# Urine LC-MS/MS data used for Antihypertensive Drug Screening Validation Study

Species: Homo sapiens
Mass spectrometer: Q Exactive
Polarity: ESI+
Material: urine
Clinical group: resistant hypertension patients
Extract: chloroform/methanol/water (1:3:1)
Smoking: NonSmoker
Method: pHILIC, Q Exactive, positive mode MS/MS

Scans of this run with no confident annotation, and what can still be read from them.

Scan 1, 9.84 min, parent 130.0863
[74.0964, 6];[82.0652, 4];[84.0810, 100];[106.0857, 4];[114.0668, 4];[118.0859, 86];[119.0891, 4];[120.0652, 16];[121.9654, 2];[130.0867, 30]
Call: By mass alone: 84.0810 C5H10N+, 74.0964 C4H12N+. No formula scored well. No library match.

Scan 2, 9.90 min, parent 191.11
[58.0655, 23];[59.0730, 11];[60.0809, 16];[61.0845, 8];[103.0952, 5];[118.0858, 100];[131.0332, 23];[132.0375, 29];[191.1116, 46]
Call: Ion formula probably C8H16NO4+. What was isolated is the M+1 isotope of that ion.

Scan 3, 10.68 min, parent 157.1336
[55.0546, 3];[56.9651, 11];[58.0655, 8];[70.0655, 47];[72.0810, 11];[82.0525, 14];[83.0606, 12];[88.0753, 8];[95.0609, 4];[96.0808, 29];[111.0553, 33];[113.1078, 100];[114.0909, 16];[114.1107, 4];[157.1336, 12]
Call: By mass alone: 114.0909 C6H12NO+, 113.1078 C6H13N2+, 96.0808 C6H10N+, 88.0753 C4H10NO+, 83.0606 C4H7N2+, 72.0810 C4H10N+, 70.0655 C4H8N+, 58.0655 C3H8N+. No formula scored well. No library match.
